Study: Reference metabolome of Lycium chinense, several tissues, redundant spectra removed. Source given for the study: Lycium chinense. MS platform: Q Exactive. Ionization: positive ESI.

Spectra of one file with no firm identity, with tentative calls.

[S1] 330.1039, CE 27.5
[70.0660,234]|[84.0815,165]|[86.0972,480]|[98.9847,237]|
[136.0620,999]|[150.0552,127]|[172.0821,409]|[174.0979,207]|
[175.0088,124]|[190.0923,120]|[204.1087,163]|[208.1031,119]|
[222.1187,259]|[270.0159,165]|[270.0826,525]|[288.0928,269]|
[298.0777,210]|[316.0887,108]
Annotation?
Precursor loses CH4O to 298.0777, C2H4O2 to 270.0826. By mass alone: 136.0620 C5H6N5+, 86.0972 C5H12N+, 84.0815 C5H10N+. No confident formula. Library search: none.

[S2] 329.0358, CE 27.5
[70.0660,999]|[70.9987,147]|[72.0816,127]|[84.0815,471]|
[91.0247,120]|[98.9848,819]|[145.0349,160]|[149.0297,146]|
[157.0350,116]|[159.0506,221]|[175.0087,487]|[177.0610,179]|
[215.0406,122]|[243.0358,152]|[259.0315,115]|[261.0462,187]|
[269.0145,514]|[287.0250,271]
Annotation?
Precursor loses C2H2O to 287.0250, C2H4O2 to 269.0145, C3H2O3 to 243.0358. By mass alone: 84.0815 C5H10N+. No confident formula. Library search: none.

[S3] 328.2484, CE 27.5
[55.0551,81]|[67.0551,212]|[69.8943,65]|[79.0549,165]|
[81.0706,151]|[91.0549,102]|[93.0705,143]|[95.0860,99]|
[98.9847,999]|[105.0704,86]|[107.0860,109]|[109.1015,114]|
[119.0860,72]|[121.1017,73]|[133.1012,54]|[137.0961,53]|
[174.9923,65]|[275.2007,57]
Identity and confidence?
C18H34NO4+; most likely C18H30O4 as [M+NH4]+. No structure assigned. Much of the strong signal is not assigned to this ion.

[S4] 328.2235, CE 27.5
[55.0550,63] (C4H7+)|[70.0660,512] (C4H8N+)|[72.0816,768] (C4H10N+)|[84.0453,25]|
[84.0814,92] (C5H10N+)|[86.0971,949] (C5H12N+)|[98.9847,375]|[116.0710,999] (C5H10NO2+)|
[120.0810,46] (C8H10N+)|[129.1024,40] (C6H13N2O+)|[174.9923,27]|[185.1650,440] (C10H21N2O+)|
[187.1080,65] (C8H15N2O3+)|[201.1242,28]|[213.1597,209] (C11H21N2O2+)|[215.1032,21]|
[215.1396,26]|[229.1548,25]
What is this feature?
[M+H]+ of C16H29N3O4; a weak lead is Leu-Val-Pro, CC(C)CC(N)C(=O)NC(C(=O)N1CCCC1C(=O)O)C(C)C or something close to it. Class: Carboxylic acids and derivatives.
Ranked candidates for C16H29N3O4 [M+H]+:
Ile-Val-Pro, CCC(C)C(N)C(=O)NC(C(=O)N1CCCC1C(=O)O)C(C)C: 0.10
Val-Ile-Pro, CCC(C)C(NC(=O)C(N)C(C)C)C(=O)N1CCCC1C(=O)O: 0.08
Leu-Val-Pro, CC(C)CC(N)C(=O)NC(C(=O)N1CCCC1C(=O)O)C(C)C: 0.06
Val-Leu-Pro, CC(C)CC(NC(=O)C(N)C(C)C)C(=O)N1CCCC1C(=O)O: 0.04
something else: 0.72

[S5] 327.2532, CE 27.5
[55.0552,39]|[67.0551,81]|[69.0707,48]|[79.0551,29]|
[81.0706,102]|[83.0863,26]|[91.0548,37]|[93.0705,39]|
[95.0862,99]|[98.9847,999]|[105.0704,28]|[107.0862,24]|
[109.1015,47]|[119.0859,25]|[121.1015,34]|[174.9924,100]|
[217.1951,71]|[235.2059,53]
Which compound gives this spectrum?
Ion formula C19H35O4+; adduct and structure open. Much of the strong signal is not assigned to this ion.

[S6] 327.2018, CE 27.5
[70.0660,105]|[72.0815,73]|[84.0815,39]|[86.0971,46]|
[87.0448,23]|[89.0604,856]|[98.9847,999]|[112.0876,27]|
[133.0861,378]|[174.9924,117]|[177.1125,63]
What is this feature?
By mass alone: 133.0861 C6H13O3+, 89.0604 C4H9O2+, 72.0815 C4H10N+. No confident formula. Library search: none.

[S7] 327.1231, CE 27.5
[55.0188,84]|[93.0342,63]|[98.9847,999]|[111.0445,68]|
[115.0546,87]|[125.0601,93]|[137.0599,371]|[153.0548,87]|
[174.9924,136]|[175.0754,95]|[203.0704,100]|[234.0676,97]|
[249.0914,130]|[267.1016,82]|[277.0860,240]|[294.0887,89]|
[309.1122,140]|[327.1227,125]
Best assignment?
Ion formula C19H19O5+; adduct and structure open. Much of the strong signal is not assigned to this ion.

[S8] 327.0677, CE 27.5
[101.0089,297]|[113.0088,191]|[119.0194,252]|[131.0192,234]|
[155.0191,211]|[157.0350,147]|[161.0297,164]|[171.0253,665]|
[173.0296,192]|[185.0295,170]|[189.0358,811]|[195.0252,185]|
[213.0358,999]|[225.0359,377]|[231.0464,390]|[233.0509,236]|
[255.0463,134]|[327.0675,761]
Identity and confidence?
Precursor loses C5H8O4 to 195.0252. Formula candidates: C9H15N2O11+ (score 0.24, explains 81%). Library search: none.

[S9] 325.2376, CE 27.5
[55.0552,262] (C4H7+)|[67.0551,881] (C5H7+)|[79.0550,712] (C6H7+)|[81.0706,984] (C6H9+)|
[91.0549,418] (C7H7+)|[93.0704,999] (C7H9+)|[95.0861,577] (C7H11+)|[105.0705,283] (C8H9+)|
[107.0860,536] (C8H11+)|[109.1017,377] (C8H13+)|[119.0859,257] (C9H11+)|[121.1015,534] (C9H13+)|
[131.0856,281] (C10H11+)|[133.1013,222] (C10H13+)|[135.1169,557] (C10H15+)|[145.1012,283] (C11H13+)|
[215.1793,554] (C16H23+)|[233.1902,694] (C16H25O+)
What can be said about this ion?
Likely the lipid MG 16:3 (C19H32O4, [M+H]+).

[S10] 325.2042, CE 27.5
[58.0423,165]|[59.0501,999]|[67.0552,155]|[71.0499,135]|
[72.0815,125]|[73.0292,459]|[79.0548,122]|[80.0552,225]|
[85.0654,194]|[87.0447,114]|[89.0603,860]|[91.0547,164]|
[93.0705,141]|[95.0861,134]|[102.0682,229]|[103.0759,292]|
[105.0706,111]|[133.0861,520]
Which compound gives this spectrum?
By mass alone: 133.0861 C6H13O3+, 105.0706 C8H9+, 103.0759 C5H11O2+, 95.0861 C7H11+, 93.0705 C7H9+, 91.0547 C7H7+, 89.0603 C4H9O2+, 87.0447 C4H7O2+, 85.0654 C5H9O+, 79.0548 C6H7+, 73.0292 C3H5O2+, 72.0815 C4H10N+, 71.0499 C4H7O+. No confident formula. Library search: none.

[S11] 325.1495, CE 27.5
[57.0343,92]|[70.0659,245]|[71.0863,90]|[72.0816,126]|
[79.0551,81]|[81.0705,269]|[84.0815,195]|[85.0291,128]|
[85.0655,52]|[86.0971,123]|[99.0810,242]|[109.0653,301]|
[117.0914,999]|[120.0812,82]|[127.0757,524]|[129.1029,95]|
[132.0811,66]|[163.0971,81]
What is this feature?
By mass alone: 163.0971 C7H15O4+, 132.0811 C9H10N+, 129.1029 C6H13N2O+, 127.0757 C7H11O2+, 120.0812 C8H10N+, 117.0914 C6H13O2+, 109.0653 C7H9O+, 99.0810 C6H11O+, 86.0971 C5H12N+, 85.0655 C5H9O+, 85.0291 C4H5O2+, 84.0815 C5H10N+, 81.0705 C6H9+. No confident formula. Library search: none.

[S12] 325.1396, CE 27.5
[53.0394,20]|[57.0344,24]|[69.0344,147] (C4H5O+)|[71.0500,45] (C4H7O+)|
[81.0342,163] (C5H5O+)|[99.0447,65] (C5H7O2+)|[118.0655,63] (C8H8N+)|[145.0762,76] (C9H9N2+)|
[147.0919,74] (C9H11N2+)|[173.0712,115] (C10H9N2O+)|[175.0870,61] (C10H11N2O+)|[191.0817,999] (C10H11N2O2+)|
[307.1292,279] (C15H19N2O5+)|[325.1394,197] (C15H21N2O6+ precursor)
Annotation?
[M+H]+ of C15H20N2O6, probably Quinoxalinedione + 2Methyl +, Cc1cc2[nH]c(=O)c(=O)n(CC(O)C(O)C(O)CO)c2cc1C. Class: Diazanaphthalenes.
Ranked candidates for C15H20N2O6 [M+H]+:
Quinoxalinedione + 2Methyl +, Cc1cc2[nH]c(=O)c(=O)n(CC(O)C(O)C(O)CO)c2cc1C: 0.83
something else: 0.17

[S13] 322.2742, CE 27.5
[55.0552,61] (C4H7+)|[62.0609,999] (C2H8NO+)|[67.0551,158] (C5H7+)|[69.0706,62] (C5H9+)|
[79.0550,107] (C6H7+)|[81.0705,160] (C6H9+)|[83.0862,27]|[91.0549,69] (C7H7+)|
[93.0705,145] (C7H9+)|[95.0862,125] (C7H11+)|[105.0702,40] (C8H9+)|[107.0862,69] (C8H11+)|
[109.1015,36]|[119.0858,30]|[121.1013,59] (C9H13+)|[135.1168,39]|
[305.2473,224]|[322.2747,118] (C20H36NO2+ precursor)
Which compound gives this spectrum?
A weak lead: NAE 18:3, C20H35NO2, [M+H]+.

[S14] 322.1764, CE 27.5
[55.0552,67] (C4H7+)|[70.0660,83] (C4H8N+)|[72.0816,972] (C4H10N+)|[84.0817,46] (C5H10N+)|
[86.0972,37]|[103.0550,30]|[120.0812,726] (C8H10N+)|[129.1025,999] (C6H13N2O+)|
[157.0974,200] (C7H13N2O2+)|[166.0867,366] (C9H12NO2+)|[177.1026,33]
Annotation?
[M+H]+ of C16H23N3O4; a weak lead is Val-Gly-Phe, CC(C)C(N)C(=O)NCC(=O)NC(Cc1ccccc1)C(=O)O or something close to it. Class: Polypeptides.
Ranked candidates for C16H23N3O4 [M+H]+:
Val-Gly-Phe, CC(C)C(N)C(=O)NCC(=O)NC(Cc1ccccc1)C(=O)O: 0.68
something else: 0.32

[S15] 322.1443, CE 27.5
[67.0548,20]|[72.0816,289] (C4H10N+)|[79.0550,28]|[81.0704,24]|
[90.0921,53] (C4H12NO+)|[93.0707,25]|[234.0925,28]|[236.1071,135] (C16H14NO+)|
[247.0993,22]|[248.1071,45] (C17H14NO+)|[249.1151,460] (C17H15NO+•)|[250.0869,74] (C16H12NO2+)|
[264.1021,169] (C17H14NO2+)|[265.1100,234] (C17H15NO2+•)|[277.2168,39]|[279.1255,46]|
[280.1335,999] (C18H18NO2+)|[322.1442,384] (C20H20NO3+ precursor)
What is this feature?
C20H20NO3+; most likely C20H19NO3 as [M+H]+. No structure assigned.
Ranked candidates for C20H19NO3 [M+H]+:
COc1cc2c3c(cc4ccccc4c3c1OC)N(C(C)=O)CC2: 0.21
something else: 0.79

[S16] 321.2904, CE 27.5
[55.0552,64] (C4H7+)|[67.0551,124] (C5H7+)|[69.0707,41] (C5H9+)|[70.0660,49] (C4H8N+)|
[72.0816,999] (C4H10N+)|[79.0550,144] (C6H7+)|[81.0707,114] (C6H9+)|[89.1080,34]|
[91.0549,50] (C7H7+)|[93.0705,132] (C7H9+)|[95.0861,79] (C7H11+)|[105.0703,34]|
[107.0860,59] (C8H11+)|[109.1017,40] (C8H13+)|[121.1015,70] (C9H13+)|[259.2722,39]|
[304.2637,512] (C20H34NO+)|[321.2869,498]
Annotation?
A weak lead: FA 16:3 amide of putrescine, C20H36N2O, [M+H]+.

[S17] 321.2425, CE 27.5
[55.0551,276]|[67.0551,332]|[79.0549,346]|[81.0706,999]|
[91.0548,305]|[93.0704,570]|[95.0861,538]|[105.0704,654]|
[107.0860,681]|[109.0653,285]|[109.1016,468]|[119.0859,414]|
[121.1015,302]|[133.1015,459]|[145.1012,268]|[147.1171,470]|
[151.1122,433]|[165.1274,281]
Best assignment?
By mass alone: 151.1122 C10H15O+, 147.1171 C11H15+, 145.1012 C11H13+, 133.1015 C10H13+, 121.1015 C9H13+, 119.0859 C9H11+, 109.1016 C8H13+, 109.0653 C7H9O+, 107.0860 C8H11+, 105.0704 C8H9+, 95.0861 C7H11+, 93.0704 C7H9+, 91.0548 C7H7+, 81.0706 C6H9+, 79.0549 C6H7+. No confident formula. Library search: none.

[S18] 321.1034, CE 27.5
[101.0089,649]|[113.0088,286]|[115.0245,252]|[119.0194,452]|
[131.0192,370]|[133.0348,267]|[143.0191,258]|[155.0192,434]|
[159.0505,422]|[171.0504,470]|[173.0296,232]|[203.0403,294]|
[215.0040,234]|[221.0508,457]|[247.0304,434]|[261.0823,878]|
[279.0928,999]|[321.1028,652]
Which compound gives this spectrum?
Precursor loses C2H2O to 279.0928, C2H4O2 to 261.0823, C6H10O5 to 159.0505. No confident formula. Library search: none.

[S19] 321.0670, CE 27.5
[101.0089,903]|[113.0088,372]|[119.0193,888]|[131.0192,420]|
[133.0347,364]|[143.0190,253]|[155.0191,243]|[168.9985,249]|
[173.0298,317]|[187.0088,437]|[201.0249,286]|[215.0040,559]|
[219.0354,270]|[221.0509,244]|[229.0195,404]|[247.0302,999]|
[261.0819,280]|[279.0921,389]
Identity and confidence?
No confident formula. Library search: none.

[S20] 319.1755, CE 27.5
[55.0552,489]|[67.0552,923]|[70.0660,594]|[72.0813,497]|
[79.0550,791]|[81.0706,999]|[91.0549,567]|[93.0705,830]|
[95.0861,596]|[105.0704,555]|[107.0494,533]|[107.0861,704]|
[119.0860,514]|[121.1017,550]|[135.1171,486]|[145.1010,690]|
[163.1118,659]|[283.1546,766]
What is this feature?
Precursor loses 2 H2O to 283.1546. By mass alone: 135.1171 C10H15+, 121.1017 C9H13+, 119.0860 C9H11+, 107.0861 C8H11+, 107.0494 C7H7O+, 105.0704 C8H9+, 95.0861 C7H11+, 93.0705 C7H9+, 91.0549 C7H7+, 81.0706 C6H9+, 79.0550 C6H7+, 72.0813 C4H10N+. No confident formula. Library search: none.

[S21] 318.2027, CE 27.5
[55.0552,55] (C4H7+)|[60.0453,249] (C2H6NO+)|[70.0294,26]|[70.0373,33]|
[70.0659,33]|[72.0816,758] (C4H10N+)|[84.0817,48] (C5H10N+)|[86.0971,415] (C5H12N+)|
[87.0560,154] (C3H7N2O+)|[96.0813,29]|[114.0918,165] (C6H12NO+)|[132.1022,75] (C6H14NO2+)|
[159.1130,999] (C7H15N2O2+)|[173.1289,325] (C8H17N2O2+)|[187.1080,281] (C8H15N2O3+)|[201.1236,89] (C9H17N2O3+)|
[219.1338,31]|[231.1703,30]
Identity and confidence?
[M+H]+ of C14H27N3O5; a weak lead is Ser-Val-Leu, CC(C)CC(NC(=O)C(NC(=O)C(N)CO)C(C)C)C(=O)O or something close to it. Class: Carboxylic acids and derivatives.
Ranked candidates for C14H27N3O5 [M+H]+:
Ser-Val-Ile, CCC(C)C(NC(=O)C(NC(=O)C(N)CO)C(C)C)C(=O)O: 0.20
Ser-Val-Leu, CC(C)CC(NC(=O)C(NC(=O)C(N)CO)C(C)C)C(=O)O: 0.15
Ser-Leu-Val, CC(C)CC(NC(=O)C(N)CO)C(=O)NC(C(=O)O)C(C)C: 0.07
something else: 0.58

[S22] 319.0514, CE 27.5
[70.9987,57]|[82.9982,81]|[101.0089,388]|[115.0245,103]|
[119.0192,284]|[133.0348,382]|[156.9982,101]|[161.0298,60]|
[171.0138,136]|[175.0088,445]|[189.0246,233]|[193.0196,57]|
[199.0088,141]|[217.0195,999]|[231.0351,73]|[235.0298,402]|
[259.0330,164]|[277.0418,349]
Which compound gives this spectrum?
Precursor loses C2H2O to 277.0418, C6H10O5 to 156.9982. No confident formula. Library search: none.

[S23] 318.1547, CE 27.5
[72.0816,242] (C4H10N+)|[82.0659,89] (C5H8N+)|[84.0451,146] (C4H6NO+)|[85.0292,71] (C4H5O2+)|
[86.0971,840] (C5H12N+)|[93.0705,149] (C7H9+)|[110.0970,183] (C7H12N+)|[120.0812,380] (C8H10N+)|
[138.0916,443] (C8H12NO+)|[143.1181,221]|[148.0605,125] (C5H10NO4+)|[156.1021,999] (C8H14NO2+)|
[157.1339,72]|[185.1652,141]|[197.1294,66]|[206.0664,79] (C7H12NO6+)|
[224.0773,88] (C7H14NO7+)|[242.0874,130]
Best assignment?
C14H24NO7+; most likely C14H23NO7 as [M+H]+. No structure assigned.

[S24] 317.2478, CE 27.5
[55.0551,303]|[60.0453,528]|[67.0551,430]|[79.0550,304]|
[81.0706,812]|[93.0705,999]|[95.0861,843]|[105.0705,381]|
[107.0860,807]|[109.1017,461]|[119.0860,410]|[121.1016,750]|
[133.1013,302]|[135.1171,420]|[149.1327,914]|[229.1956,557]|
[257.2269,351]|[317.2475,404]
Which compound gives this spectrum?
Precursor loses C2H4O2 to 257.2269. By mass alone: 149.1327 C11H17+, 135.1171 C10H15+, 133.1013 C10H13+, 121.1016 C9H13+, 119.0860 C9H11+, 109.1017 C8H13+, 107.0860 C8H11+, 105.0705 C8H9+, 95.0861 C7H11+, 93.0705 C7H9+, 81.0706 C6H9+, 79.0550 C6H7+. No confident formula. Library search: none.

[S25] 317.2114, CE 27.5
[60.0453,339]|[67.0551,675] (C5H7+)|[81.0706,352] (C6H9+)|[93.0706,239] (C7H9+)|
[95.0498,283] (C6H7O+)|[95.0861,296] (C7H11+)|[105.0704,200] (C8H9+)|[107.0860,519] (C8H11+)|
[109.0652,225] (C7H9O+)|[109.1016,999] (C8H13+)|[119.0859,715] (C9H11+)|[123.0807,306] (C8H11O+)|
[137.0963,815] (C9H13O+)|[151.0755,796] (C9H11O2+)|[189.1277,313] (C13H17O+)|[207.1382,277] (C13H19O2+)|
[256.2632,200]|[317.2113,853] (C20H29O3+ precursor)
Identity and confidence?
C20H29O3+; most likely C20H28O3 as [M+H]+. No structure assigned.
Ranked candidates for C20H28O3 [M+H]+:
hydroxyretinoate, CC(C=CC1=C(C)C(O)CCC1(C)C)=CC=CC(C)=CC(=O)O: 0.18
CC(C=CC1=C(C)C(=O)C(O)CC1(C)C)=CC=CC(C)=CCO: 0.07
CC(C=CC=C(C)C=CC(=O)C1(C)CC(O)CC1(C)C)=CC=O: 0.05
CC(C=CC=C(C)C=CC12OC1(C)CC(O)CC2(C)C)=CC=O (in silico): 0.03
something else: 0.67
